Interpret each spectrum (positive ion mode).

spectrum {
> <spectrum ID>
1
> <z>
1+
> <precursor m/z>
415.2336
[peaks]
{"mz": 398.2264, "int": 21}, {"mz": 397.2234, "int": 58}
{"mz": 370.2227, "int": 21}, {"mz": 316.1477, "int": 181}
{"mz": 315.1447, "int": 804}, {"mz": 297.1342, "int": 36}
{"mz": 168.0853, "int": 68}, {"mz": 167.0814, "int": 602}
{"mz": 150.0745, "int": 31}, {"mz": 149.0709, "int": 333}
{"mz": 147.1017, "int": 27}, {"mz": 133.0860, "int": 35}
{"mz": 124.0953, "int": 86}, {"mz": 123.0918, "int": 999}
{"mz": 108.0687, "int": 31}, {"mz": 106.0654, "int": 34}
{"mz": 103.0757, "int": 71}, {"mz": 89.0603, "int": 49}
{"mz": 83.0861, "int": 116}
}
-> Best ion formula, uncertain: C22H31N4O4+. (p = 0.78). Retention time: 182 s.
Assigned peaks: 397.2234 C22H29N4O3+ (loss of H2O); 315.1447 C16H19N4O3+; 167.0814 C8H11N2O2+; 149.0709 C8H9N2O+; 123.0918 C7H11N2+; 103.0757 C5H11O2+; 83.0861 C6H11+

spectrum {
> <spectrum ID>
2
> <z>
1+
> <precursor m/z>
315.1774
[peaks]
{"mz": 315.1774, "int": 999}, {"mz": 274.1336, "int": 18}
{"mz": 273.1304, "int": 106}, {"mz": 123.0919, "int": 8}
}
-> Best ion formula, uncertain: C14H28NaO6+. (p = 0.54). Retention time: 182 s.
Assigned peaks: 315.1774 C14H28NaO6+ precursor; 273.1304 C11H22NaO6+ (loss of C3H6)

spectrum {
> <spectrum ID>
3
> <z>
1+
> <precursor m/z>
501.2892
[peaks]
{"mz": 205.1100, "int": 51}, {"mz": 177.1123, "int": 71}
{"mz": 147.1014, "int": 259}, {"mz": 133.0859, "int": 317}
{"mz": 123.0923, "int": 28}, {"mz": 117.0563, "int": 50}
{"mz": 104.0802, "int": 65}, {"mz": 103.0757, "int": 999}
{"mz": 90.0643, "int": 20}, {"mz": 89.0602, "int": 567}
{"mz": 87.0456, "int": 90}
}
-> Best ion formula, uncertain: C22H45O12+. Another ion of the same compound would help confirm this. (p = 0.86). Retention time: 182 s.
Assigned peaks: 205.1100 C9H17O5+; 177.1123 C8H17O4+; 147.1014 C7H15O3+; 117.0563 C5H9O3+; 103.0757 C5H11O2+; 89.0602 C4H9O2+; 87.0456 C4H7O2+

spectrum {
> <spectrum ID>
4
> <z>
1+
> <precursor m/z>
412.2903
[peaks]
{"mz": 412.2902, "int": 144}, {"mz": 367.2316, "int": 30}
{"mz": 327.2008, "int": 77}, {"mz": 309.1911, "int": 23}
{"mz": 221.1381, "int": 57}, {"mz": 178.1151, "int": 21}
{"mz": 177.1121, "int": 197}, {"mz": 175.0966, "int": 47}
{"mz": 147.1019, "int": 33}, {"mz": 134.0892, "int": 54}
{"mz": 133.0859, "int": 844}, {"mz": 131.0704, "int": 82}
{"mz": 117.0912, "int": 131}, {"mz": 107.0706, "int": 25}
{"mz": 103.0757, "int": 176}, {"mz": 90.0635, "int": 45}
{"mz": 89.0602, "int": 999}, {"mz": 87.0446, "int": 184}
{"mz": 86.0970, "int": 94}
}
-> Best ion formula, uncertain: C19H42NO8+. (p = 0.76). Retention time: 184 s.
Assigned peaks: 412.2902 C19H42NO8+ precursor; 327.2008 C14H31O8+ (loss of C5H11N); 221.1381 C10H21O5+; 177.1121 C8H17O4+; 175.0966 C8H15O4+; 131.0704 C6H11O3+; 117.0912 C6H13O2+; 103.0757 C5H11O2+; 89.0602 C4H9O2+; 87.0446 C4H7O2+

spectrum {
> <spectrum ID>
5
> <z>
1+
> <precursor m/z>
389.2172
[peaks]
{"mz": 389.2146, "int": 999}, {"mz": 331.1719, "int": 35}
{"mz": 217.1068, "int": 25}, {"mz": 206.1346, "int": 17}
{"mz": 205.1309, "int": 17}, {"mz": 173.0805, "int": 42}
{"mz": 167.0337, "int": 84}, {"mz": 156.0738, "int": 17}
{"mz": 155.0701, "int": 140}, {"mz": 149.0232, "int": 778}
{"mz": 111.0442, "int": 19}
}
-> Ion C17H34NaO8+, likely [M+Na]+ of C17H34O8; structure open. Another ion of the same compound would help confirm this. (p = 0.86). Retention time: 184 s.
Assigned peaks: 389.2146 C17H34NaO8+ precursor; 331.1719 C14H28NaO7+ (loss of C3H6O); 149.0232 C8H5O3+

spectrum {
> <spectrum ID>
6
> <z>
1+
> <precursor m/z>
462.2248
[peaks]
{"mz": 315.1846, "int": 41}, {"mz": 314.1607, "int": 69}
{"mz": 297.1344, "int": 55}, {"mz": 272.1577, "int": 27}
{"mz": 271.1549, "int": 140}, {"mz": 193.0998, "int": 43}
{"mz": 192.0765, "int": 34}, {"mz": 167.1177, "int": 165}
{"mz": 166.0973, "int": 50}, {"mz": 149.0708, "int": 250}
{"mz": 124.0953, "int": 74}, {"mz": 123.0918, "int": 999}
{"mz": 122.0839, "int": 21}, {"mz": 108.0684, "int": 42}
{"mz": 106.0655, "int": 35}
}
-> Ranked ion formulas (unconfirmed): C23H32N3O7+ 0.17. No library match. Retention time: 184 s.

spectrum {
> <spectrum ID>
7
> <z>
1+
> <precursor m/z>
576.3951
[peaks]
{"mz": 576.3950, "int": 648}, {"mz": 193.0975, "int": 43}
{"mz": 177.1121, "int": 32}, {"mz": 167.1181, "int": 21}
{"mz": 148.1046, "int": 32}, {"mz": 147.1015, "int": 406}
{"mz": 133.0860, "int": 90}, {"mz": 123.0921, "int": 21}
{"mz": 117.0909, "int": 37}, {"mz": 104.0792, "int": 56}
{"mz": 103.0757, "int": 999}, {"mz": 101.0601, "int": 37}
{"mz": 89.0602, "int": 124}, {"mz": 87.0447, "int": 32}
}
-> Ion C26H58NO12+, likely [M+NH4]+ of C26H54O12; structure open. Class: Organooxygen compounds. (p = 0.76). Retention time: 184 s.
Assigned peaks: 576.3950 C26H58NO12+ precursor; 147.1015 C7H15O3+; 103.0757 C5H11O2+; 89.0602 C4H9O2+
Structure candidates for C26H54O12 [M+NH4]+, most likely first: COCCOCCOCCOCCOCCOCCOCCOCCOCCOCCOCCOC(C)C (47%); CCCOCCOCCOCCOCCOCCOCCOCCOCCOCCOCCOCCOC (10%); CCOCCOCCOCCOCCOCCOCCOCCOCCOCCOCCOCCOCC (3%); something else (40%)

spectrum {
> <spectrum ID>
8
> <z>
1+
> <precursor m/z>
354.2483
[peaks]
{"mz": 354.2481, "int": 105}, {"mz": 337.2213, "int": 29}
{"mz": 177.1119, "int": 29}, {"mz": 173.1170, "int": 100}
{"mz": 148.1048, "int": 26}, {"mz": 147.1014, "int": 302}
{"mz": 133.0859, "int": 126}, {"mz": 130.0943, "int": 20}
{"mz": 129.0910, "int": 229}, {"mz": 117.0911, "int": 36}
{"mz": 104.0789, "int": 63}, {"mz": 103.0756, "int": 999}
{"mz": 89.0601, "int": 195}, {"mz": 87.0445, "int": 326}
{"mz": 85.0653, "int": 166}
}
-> Ion C16H36NO7+, likely [M+NH4]+ of C16H32O7; structure open. (p = 0.88). Retention time: 185 s.
Assigned peaks: 354.2481 C16H36NO7+ precursor; 173.1170 C9H17O3+; 147.1014 C7H15O3+; 129.0910 C7H13O2+; 103.0756 C5H11O2+; 89.0601 C4H9O2+; 87.0445 C4H7O2+; 85.0653 C5H9O+

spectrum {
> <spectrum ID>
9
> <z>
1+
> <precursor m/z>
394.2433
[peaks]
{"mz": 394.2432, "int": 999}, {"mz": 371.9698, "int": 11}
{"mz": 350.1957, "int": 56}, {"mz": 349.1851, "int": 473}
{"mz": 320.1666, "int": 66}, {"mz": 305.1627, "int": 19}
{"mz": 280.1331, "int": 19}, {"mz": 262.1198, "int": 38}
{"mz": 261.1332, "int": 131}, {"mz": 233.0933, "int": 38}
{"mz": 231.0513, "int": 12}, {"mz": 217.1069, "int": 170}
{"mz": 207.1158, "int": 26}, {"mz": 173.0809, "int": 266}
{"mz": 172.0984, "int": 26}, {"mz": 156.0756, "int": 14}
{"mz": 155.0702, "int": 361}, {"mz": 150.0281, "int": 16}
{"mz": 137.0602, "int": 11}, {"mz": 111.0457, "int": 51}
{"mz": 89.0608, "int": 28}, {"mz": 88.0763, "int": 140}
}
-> Best ion formula, uncertain: C18H36NO8+. A better scan would help confirm this. (p = 0.78). Retention time: 185 s.
Assigned peaks: 394.2432 C18H36NO8+ precursor; 349.1851 C16H29O8+ (loss of C2H7N); 305.1627 C14H25O7+ (loss of C4H11NO); 261.1332 C12H21O6+; 217.1069 C10H17O5+; 207.1158 C16H15+; 173.0809 C8H13O4+; 172.0984 C8H14NO3+; 111.0457 C6H7O2+; 89.0608 C4H9O2+; 88.0763 C4H10NO+

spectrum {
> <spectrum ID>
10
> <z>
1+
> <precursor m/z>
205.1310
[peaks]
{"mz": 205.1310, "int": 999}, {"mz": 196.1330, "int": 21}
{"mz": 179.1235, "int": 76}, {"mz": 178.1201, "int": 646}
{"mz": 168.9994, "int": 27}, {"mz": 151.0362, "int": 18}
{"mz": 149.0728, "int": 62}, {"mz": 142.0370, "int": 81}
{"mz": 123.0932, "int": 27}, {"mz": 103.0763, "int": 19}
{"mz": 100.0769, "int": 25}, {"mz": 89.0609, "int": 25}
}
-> The ion is C10H18N2NaO+. A better scan would help confirm this. (p = 0.93). Retention time: 186 s.
Assigned peaks: 205.1310 C10H18N2NaO+ precursor; 178.1201 C9H17NNaO+ (loss of HCN); 123.0932 C7H11N2+ (loss of C3H7NaO)

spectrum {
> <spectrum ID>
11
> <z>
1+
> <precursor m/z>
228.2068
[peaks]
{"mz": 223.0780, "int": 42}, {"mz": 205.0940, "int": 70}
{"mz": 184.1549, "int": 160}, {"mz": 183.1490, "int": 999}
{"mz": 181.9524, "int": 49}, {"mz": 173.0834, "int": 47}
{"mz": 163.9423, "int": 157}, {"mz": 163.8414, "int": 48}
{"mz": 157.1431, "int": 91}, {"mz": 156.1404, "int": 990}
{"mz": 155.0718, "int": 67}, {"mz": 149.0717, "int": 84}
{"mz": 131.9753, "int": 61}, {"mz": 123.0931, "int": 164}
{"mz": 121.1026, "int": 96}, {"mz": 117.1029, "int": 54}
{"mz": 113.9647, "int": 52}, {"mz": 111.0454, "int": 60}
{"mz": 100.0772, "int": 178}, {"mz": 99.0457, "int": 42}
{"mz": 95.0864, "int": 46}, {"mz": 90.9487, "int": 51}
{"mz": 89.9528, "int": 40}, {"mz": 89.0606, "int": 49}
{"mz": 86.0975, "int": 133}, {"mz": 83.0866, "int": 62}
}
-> Best ion formula, uncertain: C12H26N3O+. (p = 0.55). Retention time: 186 s.
Assigned peaks: 183.1490 C10H19N2O+ (loss of C2H7N); 156.1404 C9H18NO+ (loss of C3H8N2); 123.0931 C7H11N2+; 121.1026 C9H13+; 117.1029 C5H13N2O+; 100.0772 C5H10NO+; 95.0864 C7H11+; 86.0975 C5H12N+; 83.0866 C6H11+

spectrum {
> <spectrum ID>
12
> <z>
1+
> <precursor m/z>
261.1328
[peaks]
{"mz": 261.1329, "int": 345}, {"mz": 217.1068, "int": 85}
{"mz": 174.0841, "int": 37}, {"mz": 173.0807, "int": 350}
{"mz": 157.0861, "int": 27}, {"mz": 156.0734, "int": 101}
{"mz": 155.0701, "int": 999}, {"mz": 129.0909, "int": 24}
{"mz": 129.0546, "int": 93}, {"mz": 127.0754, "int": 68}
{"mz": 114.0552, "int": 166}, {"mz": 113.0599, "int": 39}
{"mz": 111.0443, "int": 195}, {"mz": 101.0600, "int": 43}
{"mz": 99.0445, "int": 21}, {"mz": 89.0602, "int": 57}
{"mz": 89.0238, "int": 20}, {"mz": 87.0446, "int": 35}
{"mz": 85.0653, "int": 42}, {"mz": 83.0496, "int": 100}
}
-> Probably not a sample metabolite as such: magnesium adduct ion, MgC12H19N3O2+. (p = 0.65). Retention time: 186 s.

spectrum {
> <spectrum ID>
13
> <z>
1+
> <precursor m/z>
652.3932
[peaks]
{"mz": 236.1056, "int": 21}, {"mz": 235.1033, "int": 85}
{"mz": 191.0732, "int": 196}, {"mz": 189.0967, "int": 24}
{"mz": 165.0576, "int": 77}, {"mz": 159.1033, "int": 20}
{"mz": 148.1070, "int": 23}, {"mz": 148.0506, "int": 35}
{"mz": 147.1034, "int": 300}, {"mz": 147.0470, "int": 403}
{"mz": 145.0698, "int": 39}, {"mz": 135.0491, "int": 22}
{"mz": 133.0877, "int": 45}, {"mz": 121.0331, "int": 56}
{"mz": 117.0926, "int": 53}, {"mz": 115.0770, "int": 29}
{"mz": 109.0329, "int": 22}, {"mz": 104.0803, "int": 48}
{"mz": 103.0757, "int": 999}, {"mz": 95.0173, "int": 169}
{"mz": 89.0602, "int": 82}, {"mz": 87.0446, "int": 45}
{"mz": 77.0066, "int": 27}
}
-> Best ion formula, uncertain: C28H62NO13S+. (p = 0.53). Retention time: 187 s.
Assigned peaks: 191.0732 C8H15O3S+; 165.0576 C6H13O3S+; 147.1034 C7H15O3+; 147.0470 C6H11O2S+; 121.0331 C4H9O2S+; 117.0926 C6H13O2+; 103.0757 C5H11O2+; 95.0173 C2H7O2S+; 89.0602 C4H9O2+; 87.0446 C4H7O2+

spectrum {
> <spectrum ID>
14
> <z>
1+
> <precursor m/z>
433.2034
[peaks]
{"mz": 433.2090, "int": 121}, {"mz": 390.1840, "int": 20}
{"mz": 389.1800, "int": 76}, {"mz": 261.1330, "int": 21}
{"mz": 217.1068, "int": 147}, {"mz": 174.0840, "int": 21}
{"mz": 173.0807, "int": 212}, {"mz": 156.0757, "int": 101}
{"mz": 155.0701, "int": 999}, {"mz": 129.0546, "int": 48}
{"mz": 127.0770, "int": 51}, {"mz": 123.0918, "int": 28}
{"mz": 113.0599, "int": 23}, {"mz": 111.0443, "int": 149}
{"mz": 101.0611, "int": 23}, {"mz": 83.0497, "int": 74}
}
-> [M+H]+ of C20H32O10; best candidate, uncertain: 1,4,7,14,17,20-hexaoxacyclohexacosane-8,13,21,26-tetrone, O=C1CCCCC(=O)OCCOCCOC(=O)CCCCC(=O)OCCOCCO1. Class: Carboxylic acids and derivatives. (p = 0.67). Retention time: 188 s.
Assigned peaks: 433.2090 C20H33O10+ precursor; 389.1800 C18H29O9+ (loss of C2H4O); 217.1068 C10H17O5+; 173.0807 C8H13O4+; 129.0546 C6H9O3+; 127.0770 C7H11O2+; 111.0443 C6H7O2+; 83.0497 C5H7O+
Structure candidates for C20H32O10 [M+H]+, most likely first: 1,4,7,14,17,20-hexaoxacyclohexacosane-8,13,21,26-tetrone, O=C1CCCCC(=O)OCCOCCOC(=O)CCCCC(=O)OCCOCCO1 (67%); something else (33%)

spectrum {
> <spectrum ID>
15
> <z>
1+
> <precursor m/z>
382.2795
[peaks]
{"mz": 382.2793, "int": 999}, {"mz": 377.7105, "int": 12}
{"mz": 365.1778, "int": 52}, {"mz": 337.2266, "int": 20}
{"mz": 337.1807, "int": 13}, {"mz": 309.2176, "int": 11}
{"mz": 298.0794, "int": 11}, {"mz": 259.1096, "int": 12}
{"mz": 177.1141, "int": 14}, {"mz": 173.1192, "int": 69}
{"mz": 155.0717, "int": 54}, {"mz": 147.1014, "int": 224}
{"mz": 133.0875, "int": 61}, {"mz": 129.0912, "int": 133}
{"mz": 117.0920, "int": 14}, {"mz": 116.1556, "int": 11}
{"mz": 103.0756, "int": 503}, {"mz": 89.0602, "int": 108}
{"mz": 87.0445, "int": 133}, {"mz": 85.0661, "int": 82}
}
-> Ranked ion formulas (unconfirmed): C18H40NO7+ 0.54. Under C18H40NO7+: main product ions: 337.2266 C16H33O7+, 173.1192 C9H17O3+, 147.1014 C7H15O3+, 129.0912 C7H13O2+, 103.0756 C5H11O2+, 89.0602 C4H9O2+, 87.0445 C4H7O2+, 85.0661 C5H9O+. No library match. Retention time: 188 s.

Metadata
Species: Homo sapiens
Mass spectrometer: Q Exactive
Study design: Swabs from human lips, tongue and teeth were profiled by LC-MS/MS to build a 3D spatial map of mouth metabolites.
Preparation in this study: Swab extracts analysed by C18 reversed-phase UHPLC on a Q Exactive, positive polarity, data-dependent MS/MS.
This injection: method: C18 RP-UHPLC, Q Exactive, positive mode; material: mouth swab
Project: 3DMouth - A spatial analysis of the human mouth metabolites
Keywords: Human, Swab, Mouth, Teeth
MassIVE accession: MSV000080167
